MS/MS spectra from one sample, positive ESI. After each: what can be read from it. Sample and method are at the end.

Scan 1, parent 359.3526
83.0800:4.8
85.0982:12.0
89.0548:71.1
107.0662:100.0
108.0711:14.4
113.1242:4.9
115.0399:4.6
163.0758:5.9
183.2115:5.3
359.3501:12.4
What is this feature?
Ion formula C22H47O3+; adduct and structure open. This scan alone may not settle the call. Some main peaks are unassigned, so the spectrum may be mixed. RT 6.1 min.

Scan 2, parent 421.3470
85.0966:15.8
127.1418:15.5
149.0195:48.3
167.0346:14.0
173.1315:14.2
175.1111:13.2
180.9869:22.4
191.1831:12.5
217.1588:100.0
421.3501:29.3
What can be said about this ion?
Ion formula probably C30H45O+. This scan alone may not settle the call. RT 6.2 min.

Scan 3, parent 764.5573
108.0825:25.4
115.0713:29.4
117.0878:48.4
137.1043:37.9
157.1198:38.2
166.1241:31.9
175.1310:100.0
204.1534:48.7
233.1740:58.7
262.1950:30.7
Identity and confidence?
Ion formula probably C42H79NNaO9+. This ion alone may not settle the call. RT 6.2 min.

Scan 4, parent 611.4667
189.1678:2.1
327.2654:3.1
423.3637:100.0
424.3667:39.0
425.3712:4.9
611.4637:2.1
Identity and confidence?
Likely formula C39H62O5 ([M+H]+, ion C39H63O5+). Likely class: Prenol lipids. (p = 0.88). RT 6.2 min.
Fragment ions: 423.3637 C30H47O+ (C9H16O4 lost) | 611.4637 C39H63O5+ precursor

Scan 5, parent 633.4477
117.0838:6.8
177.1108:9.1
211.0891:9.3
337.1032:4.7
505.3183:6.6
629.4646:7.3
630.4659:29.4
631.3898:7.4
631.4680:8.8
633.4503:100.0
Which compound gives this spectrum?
Ion formula probably C39H62NaO5+. This ion alone may not settle the call. RT 6.2 min.

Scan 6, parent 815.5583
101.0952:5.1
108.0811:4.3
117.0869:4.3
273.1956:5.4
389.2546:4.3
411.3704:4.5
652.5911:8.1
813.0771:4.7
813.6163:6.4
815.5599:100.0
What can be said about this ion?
Ion formula probably C46H81NaO8P+. This ion alone may not settle the call. RT 6.3 min.

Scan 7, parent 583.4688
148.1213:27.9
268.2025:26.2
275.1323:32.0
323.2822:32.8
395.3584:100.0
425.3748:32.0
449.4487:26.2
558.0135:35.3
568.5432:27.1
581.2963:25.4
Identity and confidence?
Ion formula probably C38H63O4+. This scan alone may not settle the call. RT 6.3 min.

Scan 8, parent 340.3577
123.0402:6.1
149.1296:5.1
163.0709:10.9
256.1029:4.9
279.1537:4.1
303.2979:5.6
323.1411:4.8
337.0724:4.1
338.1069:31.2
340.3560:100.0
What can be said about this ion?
Ion formula probably C22H46NO+. This scan alone may not settle the call. RT 6.3 min.

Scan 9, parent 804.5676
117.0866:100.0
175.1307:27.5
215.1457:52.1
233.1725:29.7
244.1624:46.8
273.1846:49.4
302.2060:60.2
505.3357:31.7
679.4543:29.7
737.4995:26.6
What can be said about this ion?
Ion formula probably C45H79N3O7P+. This ion alone may not settle the call. (p = 0.59). RT 6.3 min.
Fragment ions: 233.1725 C12H25O4+ | 244.1624 C11H22N3O3+ | 273.1846 C18H25O2+ | 302.2060 C14H28N3O4+ | 505.3357 C25H50N2O6P+ | 737.4995 C44H70N2O5P+ (CH9NO2 lost)

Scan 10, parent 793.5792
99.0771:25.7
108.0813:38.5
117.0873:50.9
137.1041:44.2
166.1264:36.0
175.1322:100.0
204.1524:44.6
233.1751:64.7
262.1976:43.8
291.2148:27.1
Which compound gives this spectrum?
Ion formula probably C44H83NaO8P+. This ion alone may not settle the call. Some main peaks are unassigned, so the spectrum may be mixed. RT 6.3 min.

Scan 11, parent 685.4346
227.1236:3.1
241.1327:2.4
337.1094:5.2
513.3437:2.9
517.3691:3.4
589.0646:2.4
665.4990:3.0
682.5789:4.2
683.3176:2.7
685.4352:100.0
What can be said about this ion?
Ion formula C42H63NaO4P+; adduct and structure open. This ion alone may not settle the call. RT 6.3 min.

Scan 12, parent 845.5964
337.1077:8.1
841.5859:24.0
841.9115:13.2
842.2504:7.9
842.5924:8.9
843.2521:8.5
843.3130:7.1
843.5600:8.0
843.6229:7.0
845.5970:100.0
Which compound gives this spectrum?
Ion formula probably C44H86NaO13+. This scan alone may not settle the call. RT 6.4 min.

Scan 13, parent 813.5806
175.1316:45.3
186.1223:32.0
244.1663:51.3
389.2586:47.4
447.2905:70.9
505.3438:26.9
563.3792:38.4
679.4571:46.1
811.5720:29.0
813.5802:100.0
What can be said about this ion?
Ion formula probably C47H83NaO7P+. This ion alone may not settle the call. (p = 0.59). RT 6.4 min.
Fragment ions: 175.1316 C9H19O3+ | 447.2905 C30H39O3+ | 813.5802 C47H83NaO7P+ precursor

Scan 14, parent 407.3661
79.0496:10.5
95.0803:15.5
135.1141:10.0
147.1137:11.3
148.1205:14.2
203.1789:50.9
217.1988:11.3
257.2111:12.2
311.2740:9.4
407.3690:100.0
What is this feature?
Ion formula C30H47+; adduct and structure open. This scan alone may not settle the call. RT 6.4 min.

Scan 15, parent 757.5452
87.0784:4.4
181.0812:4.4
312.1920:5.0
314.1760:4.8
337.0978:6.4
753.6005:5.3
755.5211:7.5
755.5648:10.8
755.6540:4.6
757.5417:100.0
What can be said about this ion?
Ion formula probably C40H78NaO11+. This ion alone may not settle the call. RT 6.4 min.

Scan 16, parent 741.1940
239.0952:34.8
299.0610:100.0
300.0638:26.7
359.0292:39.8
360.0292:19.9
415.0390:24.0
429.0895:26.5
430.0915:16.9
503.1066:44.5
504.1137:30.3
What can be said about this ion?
Reads as siloxane background ion. (p = 0.95). RT 6.4 min.

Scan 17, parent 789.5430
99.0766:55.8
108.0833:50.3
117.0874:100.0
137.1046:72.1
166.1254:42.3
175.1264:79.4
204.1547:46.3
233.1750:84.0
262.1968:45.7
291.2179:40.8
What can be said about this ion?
Ion formula probably C46H78O8P+. This ion alone may not settle the call. Some main peaks are unassigned, so the spectrum may be mixed. RT 6.4 min.

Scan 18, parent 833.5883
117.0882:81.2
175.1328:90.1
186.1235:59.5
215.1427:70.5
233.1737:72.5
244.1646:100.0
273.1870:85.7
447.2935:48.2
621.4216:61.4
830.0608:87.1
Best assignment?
A weak lead: PC 40:7, C48H82NO8P, [M+H]+. The selected precursor is its M+1 isotope peak. (p = 0.54). RT 6.5 min.

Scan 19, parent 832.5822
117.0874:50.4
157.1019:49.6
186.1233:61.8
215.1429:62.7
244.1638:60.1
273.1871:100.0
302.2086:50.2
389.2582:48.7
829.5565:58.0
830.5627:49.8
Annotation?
Ion formula probably C48H83NO8P+. This scan alone may not settle the call. (p = 0.73). RT 6.5 min.
Fragment ions: 157.1019 C12H13+ | 215.1429 C15H19O+ | 302.2086 C19H28NO2+

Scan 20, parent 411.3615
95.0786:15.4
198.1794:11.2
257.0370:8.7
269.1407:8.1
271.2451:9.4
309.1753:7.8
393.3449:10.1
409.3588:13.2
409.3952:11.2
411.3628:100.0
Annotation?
Ion formula probably C29H47O+. This scan alone may not settle the call. RT 6.6 min.

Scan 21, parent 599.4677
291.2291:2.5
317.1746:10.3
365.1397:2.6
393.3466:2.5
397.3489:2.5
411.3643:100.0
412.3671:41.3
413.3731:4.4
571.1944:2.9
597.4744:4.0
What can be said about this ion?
Likely formula C38H62O5 ([M+H]+, ion C38H63O5+). (p = 0.71). RT 6.6 min.
Structure candidates for C38H62O5 [M+H]+, most likely first: CCC(CCC(C)C1CCC2C3C(=O)C=C4CC(OC(=O)CCCCCCCC(=O)O)CCC4(C)C3CCC12C)C(C)C (in silico), p=15% | other, p=85%
Fragment ions: 317.1746 C19H25O4+ | 411.3643 C29H47O+ (C9H16O4 lost)

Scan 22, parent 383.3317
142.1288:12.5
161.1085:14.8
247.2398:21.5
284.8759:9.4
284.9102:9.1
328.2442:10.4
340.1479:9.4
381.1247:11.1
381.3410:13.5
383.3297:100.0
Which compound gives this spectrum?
Ion formula probably C27H43O+. This scan alone may not settle the call. RT 6.6 min.

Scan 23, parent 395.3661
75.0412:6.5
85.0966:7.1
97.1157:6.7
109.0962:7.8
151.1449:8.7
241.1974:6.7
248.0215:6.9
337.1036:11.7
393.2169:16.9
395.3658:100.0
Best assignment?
Ion formula probably C29H47+. This scan alone may not settle the call. RT 6.7 min.

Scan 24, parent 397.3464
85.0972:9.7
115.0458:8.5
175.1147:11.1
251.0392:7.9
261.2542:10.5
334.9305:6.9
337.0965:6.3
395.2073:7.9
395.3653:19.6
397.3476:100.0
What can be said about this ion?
Ion formula probably C28H45O+. This scan alone may not settle the call. RT 6.8 min.

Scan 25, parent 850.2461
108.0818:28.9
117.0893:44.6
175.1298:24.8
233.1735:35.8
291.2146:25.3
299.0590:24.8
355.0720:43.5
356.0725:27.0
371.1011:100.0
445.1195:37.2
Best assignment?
Reads as siloxane background ion. This scan alone may not settle the call. (p = 0.93). RT 6.8 min.

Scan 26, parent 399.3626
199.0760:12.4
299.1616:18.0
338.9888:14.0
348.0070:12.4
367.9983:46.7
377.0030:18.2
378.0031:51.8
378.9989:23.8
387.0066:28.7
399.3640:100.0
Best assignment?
Ion formula probably C28H47O+. This scan alone may not settle the call. Some main peaks are unassigned, so the spectrum may be mixed. RT 7.0 min.

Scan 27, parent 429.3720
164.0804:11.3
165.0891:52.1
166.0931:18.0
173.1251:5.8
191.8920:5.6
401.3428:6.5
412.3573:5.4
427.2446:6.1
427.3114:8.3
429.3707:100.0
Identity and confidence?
Ion formula C29H49O2+; adduct and structure open. RT 7.0 min.

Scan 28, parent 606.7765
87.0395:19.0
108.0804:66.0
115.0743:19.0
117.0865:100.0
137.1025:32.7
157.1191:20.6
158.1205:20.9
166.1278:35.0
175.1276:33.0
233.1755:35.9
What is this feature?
Formula: undetermined. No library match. RT 7.1 min.

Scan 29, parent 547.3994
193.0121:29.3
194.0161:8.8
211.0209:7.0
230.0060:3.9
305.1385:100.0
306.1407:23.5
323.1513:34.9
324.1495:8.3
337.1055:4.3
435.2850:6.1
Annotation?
Tentatively Tris(2-ethylhexyl)trimellitate, CCCCC(CC)COC(=O)c1ccc(C(=O)OCC(CC)CCCC)c(C(=O)OCC(CC)CCCC)c1 or a related isomer (C33H54O6, [M+H]+). This scan alone may not settle the call. (p = 0.54). RT 7.2 min.
Structure candidates for C33H54O6 [M+H]+, most likely first: Tris(2-ethylhexyl)trimellitate, CCCCC(CC)COC(=O)c1ccc(C(=O)OCC(CC)CCCC)c(C(=O)OCC(CC)CCCC)c1, p=34% | trioctyl benzene-1,2,4-tricarboxylate, CCCCCCCCOC(=O)c1ccc(C(=O)OCCCCCCCC)c(C(=O)OCCCCCCCC)c1, p=15% | CCCCCC(C)COC(=O)c1ccc(C(=O)OCCC(C)CCCC)c(C(=O)OCCCCC(C)CC)c1, p=4% | tris(2-methylheptyl) benzene-1,2,4-tricarboxylate, CCCCCC(C)COC(=O)c1ccc(C(=O)OCC(C)CCCCC)c(C(=O)OCC(C)CCCCC)c1, p=4% | other, p=43%
Fragment ions: 193.0121 C9H5O5+ | 211.0209 C9H7O6+ | 305.1385 C17H21O5+

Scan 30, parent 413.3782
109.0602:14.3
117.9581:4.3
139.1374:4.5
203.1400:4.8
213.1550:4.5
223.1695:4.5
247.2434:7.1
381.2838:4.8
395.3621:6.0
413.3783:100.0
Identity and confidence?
Ion formula probably C29H49O+. RT 7.2 min.

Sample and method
Sample origin: Homo sapiens
Mass spectrometer: maXis
Material: skin
Clinical group: healthy
Dataset: DrugMetabolism
